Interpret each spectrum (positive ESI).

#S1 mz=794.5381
568.3702 <999> [C28H50N5O7+],
352.2230 <869> [C18H30N3O4+],
483.3177 <773> [C24H43N4O6+],
253.1547 <763> [C13H21N2O3+],
370.2335 <724> [C18H32N3O5+],
184.1332 <505> [C10H18NO2+],
72.0808 <483> [C4H10N+],
271.1653 <343> [C13H23N2O4+],
569.3732 <203>,
156.1383 <198> [C9H18NO+],
58.0654 <157> [C3H8N+],
324.2282 <149> [C17H30N3O3+],
187.1077 <146> [C8H15N2O3+],
300.1917 <142> [C14H26N3O4+],
484.3206 <138>,
353.2261 <112>,
681.4537 <109> [C34H61N6O8+],
86.0964 <107> [C5H12N+],
159.1128 <94> [C7H15N2O2+],
371.2366 <92>,
199.1443 <80> [C10H19N2O2+],
385.2444 <74>,
342.2387 <74> [C17H32N3O4+],
254.1583 <56>,
298.2126 <41> [C15H28N3O3+]
Annotation: C40H72N7O9+; most likely C40H71N7O9 as [M+H]+. No structure assigned. Confidence 0.79. tR 8.1 min.

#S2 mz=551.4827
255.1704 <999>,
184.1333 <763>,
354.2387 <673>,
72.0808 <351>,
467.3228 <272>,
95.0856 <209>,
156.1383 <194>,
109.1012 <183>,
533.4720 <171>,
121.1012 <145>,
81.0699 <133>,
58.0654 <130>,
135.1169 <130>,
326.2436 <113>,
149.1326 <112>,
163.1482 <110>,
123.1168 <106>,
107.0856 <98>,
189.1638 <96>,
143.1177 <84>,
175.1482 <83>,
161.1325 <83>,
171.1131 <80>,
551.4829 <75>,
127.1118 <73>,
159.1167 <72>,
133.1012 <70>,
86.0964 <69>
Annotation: Neutral losses: H2O to 533.4720. Low-mass fragments fit 171.1131 C8H15N2O2+, 163.1482 C12H19+, 161.1325 C12H17+, 159.1167 C12H15+, 156.1383 C9H18NO+, 149.1326 C11H17+, 143.1177 C7H15N2O+, 127.1118 C8H15O+, 109.1012 C8H13+, 107.0856 C8H11+, 95.0856 C7H11+, 86.0964 C5H12N+, 81.0699 C6H9+, 72.0808 C4H10N+, 58.0654 C3H8N+. tR 8.1 min.

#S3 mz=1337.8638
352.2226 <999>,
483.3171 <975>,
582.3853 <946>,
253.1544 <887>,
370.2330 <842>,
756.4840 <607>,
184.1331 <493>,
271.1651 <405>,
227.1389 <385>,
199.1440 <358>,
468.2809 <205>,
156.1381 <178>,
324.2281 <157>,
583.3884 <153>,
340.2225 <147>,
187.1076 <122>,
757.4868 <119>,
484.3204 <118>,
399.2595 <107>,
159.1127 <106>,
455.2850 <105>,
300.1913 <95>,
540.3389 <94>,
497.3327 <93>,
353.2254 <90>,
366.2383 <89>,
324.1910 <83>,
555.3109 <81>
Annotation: Low-mass fragments fit 159.1127 C7H15N2O2+, 156.1381 C9H18NO+. tR 8.0 min.

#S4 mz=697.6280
109.1012 <999> [C8H13+],
95.0856 <989> [C7H11+],
81.0699 <770> [C6H9+],
135.1169 <615>,
121.1012 <586>,
149.1325 <585> [C11H17+],
123.1168 <536>,
107.0856 <520> [C8H11+],
697.6278 <451> [precursor],
163.1482 <395> [C12H19+],
93.0699 <326> [C7H9+],
133.1013 <326>,
161.1325 <323> [C12H17+],
147.1169 <319>,
119.0856 <318> [C9H11+],
127.1118 <318> [C8H15O+],
175.1482 <283> [C13H19+],
153.1274 <271> [C10H17O+],
189.1639 <266> [C14H21+],
159.1169 <238> [C12H15+],
177.1638 <231> [C13H21+],
203.1795 <231> [C15H23+],
173.1326 <212> [C13H17+],
69.0700 <192> [C5H9+],
105.0700 <188> [C8H9+],
187.1482 <183> [C14H19+],
217.1951 <181> [C16H25+],
137.1326 <162> [C10H17+]
Annotation: Tentative composition C50H81O+. Confidence 0.69. tR 8.0 min.

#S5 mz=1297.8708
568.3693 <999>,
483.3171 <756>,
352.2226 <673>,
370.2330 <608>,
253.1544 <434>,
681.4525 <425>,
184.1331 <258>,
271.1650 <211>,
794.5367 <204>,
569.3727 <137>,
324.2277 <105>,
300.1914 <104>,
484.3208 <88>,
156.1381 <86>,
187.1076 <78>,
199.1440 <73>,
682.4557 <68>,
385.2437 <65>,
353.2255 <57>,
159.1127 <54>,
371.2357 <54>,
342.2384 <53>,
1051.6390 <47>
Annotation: Low-mass fragments fit 159.1127 C7H15N2O2+, 156.1381 C9H18NO+. tR 8.1 min.

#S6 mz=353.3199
353.3201 <999> [precursor],
95.0856 <356> [C7H11+],
81.0699 <310> [C6H9+],
109.1012 <267> [C8H13+],
149.1325 <204> [C11H17+],
121.1012 <190>,
135.1169 <167>,
107.0856 <163> [C8H11+],
161.1325 <162> [C12H17+],
123.1169 <152>,
175.1482 <151> [C13H19+],
163.1482 <142> [C12H19+],
147.1169 <140>,
189.1639 <124> [C14H21+],
119.0856 <114> [C9H11+],
159.1169 <111> [C12H15+],
203.1795 <108> [C15H23+],
229.1951 <108> [C17H25+],
133.1012 <105>,
243.2108 <105> [C18H27+],
173.1326 <94> [C13H17+],
93.0699 <92> [C7H9+],
215.1795 <89> [C16H23+],
69.0700 <82> [C5H9+],
105.0700 <78> [C8H9+],
201.1638 <77> [C15H21+],
187.1482 <77> [C14H19+],
257.2262 <76> [C19H29+ loss of C7H12]
Annotation: Tentative composition C26H41+. Confidence 0.78. tR 8.1 min.

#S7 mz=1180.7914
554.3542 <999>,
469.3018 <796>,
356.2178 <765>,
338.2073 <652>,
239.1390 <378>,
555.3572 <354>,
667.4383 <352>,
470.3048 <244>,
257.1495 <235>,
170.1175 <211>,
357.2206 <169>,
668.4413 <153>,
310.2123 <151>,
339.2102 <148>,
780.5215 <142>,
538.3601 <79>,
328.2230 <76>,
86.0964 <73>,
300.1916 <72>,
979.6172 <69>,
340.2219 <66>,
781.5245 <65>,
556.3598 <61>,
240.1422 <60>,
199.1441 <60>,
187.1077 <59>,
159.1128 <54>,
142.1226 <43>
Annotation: Low-mass fragments fit 170.1175 C9H16NO2+, 159.1128 C7H15N2O2+, 86.0964 C5H12N+. tR 8.0 min.

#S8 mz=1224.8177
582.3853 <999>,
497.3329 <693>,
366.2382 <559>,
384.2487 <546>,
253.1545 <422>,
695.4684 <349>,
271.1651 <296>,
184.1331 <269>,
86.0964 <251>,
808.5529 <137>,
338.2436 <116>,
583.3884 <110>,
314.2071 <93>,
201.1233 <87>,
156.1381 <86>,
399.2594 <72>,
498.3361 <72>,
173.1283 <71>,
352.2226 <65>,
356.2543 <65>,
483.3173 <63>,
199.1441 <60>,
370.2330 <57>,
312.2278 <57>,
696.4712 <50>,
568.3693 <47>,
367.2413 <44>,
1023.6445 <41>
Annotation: Low-mass fragments fit 173.1283 C8H17N2O2+, 156.1381 C9H18NO+, 86.0964 C5H12N+. tR 8.2 min.

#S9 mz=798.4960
199.1440 <999> [C10H19N2O2+],
227.1389 <784> [C11H19N2O3+],
86.0963 <589> [C5H12N+],
86.0600 <465> [C4H8NO+],
340.2226 <160> [C17H30N3O4+],
468.2813 <158>,
798.4962 <145> [precursor],
242.1497 <135> [C11H20N3O3+],
101.0709 <133> [C4H9N2O+],
280.1653 <118> [C14H22N3O3+],
131.1179 <116> [C6H15N2O+],
313.2118 <96> [C16H29N2O4+],
118.1226 <80> [C6H16NO+],
229.1544 <79> [C11H21N2O3+],
100.1120 <71> [C6H14N+],
84.0444 <71> [C4H6NO+],
200.1475 <67>,
228.1423 <60>,
441.2704 <55>,
211.1440 <55> [C11H19N2O2+],
459.2810 <52>,
357.2501 <47> [C17H33N4O4+],
198.1126 <44> [C10H16NO3+],
202.1800 <44> [C11H24NO2+],
180.0767 <44> [C8H10N3O2+]
Annotation: C38H68N7O11+; most likely C38H67N7O11 as [M+H]+. No structure assigned. Confidence 0.80. tR 8.1 min.

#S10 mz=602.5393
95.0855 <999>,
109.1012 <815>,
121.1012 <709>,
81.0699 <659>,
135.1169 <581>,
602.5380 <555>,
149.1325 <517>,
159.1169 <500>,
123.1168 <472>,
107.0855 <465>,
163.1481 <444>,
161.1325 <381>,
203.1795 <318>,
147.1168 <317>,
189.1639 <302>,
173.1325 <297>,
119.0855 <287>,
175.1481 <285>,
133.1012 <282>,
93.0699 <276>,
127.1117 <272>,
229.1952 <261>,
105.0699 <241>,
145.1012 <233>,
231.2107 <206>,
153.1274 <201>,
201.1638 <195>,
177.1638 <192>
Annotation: Low-mass fragments fit 173.1325 C13H17+, 163.1481 C12H19+, 161.1325 C12H17+, 159.1169 C12H15+, 153.1274 C10H17O+, 149.1325 C11H17+, 145.1012 C11H13+, 127.1117 C8H15O+, 119.0855 C9H11+, 109.1012 C8H13+, 107.0855 C8H11+, 105.0699 C8H9+, 95.0855 C7H11+, 93.0699 C7H9+, 81.0699 C6H9+. tR 8.0 min.

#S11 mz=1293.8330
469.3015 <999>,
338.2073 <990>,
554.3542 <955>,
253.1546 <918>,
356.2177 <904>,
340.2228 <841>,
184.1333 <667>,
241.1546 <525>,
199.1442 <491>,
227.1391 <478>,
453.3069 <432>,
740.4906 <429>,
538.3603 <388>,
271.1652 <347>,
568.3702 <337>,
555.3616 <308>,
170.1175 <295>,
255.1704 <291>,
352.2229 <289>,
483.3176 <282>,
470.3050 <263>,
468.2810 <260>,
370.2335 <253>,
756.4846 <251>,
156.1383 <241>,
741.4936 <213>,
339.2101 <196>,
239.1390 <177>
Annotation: Low-mass fragments fit 170.1175 C9H16NO2+, 156.1383 C9H18NO+. tR 8.0 min.

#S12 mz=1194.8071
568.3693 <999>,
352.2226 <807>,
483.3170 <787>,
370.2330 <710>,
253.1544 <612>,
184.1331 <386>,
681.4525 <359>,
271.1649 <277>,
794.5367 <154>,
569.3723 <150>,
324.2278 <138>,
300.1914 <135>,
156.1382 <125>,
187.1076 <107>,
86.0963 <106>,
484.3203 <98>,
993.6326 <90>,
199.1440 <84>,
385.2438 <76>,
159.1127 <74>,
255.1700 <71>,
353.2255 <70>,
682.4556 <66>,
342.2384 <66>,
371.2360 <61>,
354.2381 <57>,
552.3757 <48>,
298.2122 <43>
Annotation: Low-mass fragments fit 159.1127 C7H15N2O2+, 156.1382 C9H18NO+, 86.0963 C5H12N+. tR 8.0 min.

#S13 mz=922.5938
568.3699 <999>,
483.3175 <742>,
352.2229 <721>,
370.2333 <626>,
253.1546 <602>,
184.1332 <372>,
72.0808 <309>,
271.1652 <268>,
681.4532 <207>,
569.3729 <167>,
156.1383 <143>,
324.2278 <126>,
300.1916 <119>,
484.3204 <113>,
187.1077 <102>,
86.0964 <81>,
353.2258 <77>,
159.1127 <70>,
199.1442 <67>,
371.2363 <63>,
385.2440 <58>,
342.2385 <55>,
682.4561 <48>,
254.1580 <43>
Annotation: Low-mass fragments fit 159.1127 C7H15N2O2+, 156.1383 C9H18NO+, 86.0964 C5H12N+, 72.0808 C4H10N+. tR 8.1 min.

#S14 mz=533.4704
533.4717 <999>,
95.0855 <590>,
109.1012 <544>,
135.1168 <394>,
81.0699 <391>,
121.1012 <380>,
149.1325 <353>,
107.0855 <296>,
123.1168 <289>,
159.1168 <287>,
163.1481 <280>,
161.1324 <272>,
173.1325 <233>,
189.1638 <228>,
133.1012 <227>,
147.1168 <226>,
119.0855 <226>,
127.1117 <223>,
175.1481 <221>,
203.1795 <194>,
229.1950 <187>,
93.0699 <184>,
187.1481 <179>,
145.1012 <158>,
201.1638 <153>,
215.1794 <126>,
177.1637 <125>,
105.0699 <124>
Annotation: Tentative formulas, best first: C38H61O+ 0.75; C31H66O4P+ 0.11. If C38H61O+: peaks explained: 229.1950 C17H25+, 215.1794 C16H23+, 203.1795 C15H23+, 201.1638 C15H21+, 189.1638 C14H21+, 187.1481 C14H19+, 177.1637 C13H21+, 175.1481 C13H19+, 173.1325 C13H17+, 163.1481 C12H19+, 161.1324 C12H17+, 159.1168 C12H15+, 149.1325 C11H17+, 145.1012 C11H13+, 127.1117 C8H15O+, 119.0855 C9H11+, 109.1012 C8H13+, 107.0855 C8H11+, 105.0699 C8H9+, 95.0855 C7H11+, 93.0699 C7H9+, 81.0699 C6H9+. tR 8.1 min.

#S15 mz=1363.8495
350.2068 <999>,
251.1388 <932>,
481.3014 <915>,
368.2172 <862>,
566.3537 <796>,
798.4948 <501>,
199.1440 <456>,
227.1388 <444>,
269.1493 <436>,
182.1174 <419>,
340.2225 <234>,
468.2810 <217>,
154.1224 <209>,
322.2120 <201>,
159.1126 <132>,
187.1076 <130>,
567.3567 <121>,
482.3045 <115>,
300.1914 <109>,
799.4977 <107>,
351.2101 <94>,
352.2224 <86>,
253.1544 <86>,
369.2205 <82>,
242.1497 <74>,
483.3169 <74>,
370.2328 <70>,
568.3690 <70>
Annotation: Low-mass fragments fit 159.1126 C7H15N2O2+, 154.1224 C9H16NO+. tR 8.0 min.

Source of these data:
Sample origin: Alternaria
Mass spectrometer: Q Exactive
Study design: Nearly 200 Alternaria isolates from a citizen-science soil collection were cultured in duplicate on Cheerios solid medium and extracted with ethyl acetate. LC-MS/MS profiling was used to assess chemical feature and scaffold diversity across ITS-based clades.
Time: 3 weeks
Material: fungal culture extract
Extract: ethyl acetate
Method: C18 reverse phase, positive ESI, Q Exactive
Project: Chemical and Genetic Fungal Diversity
Tags: LCMS, ALTERNARIA
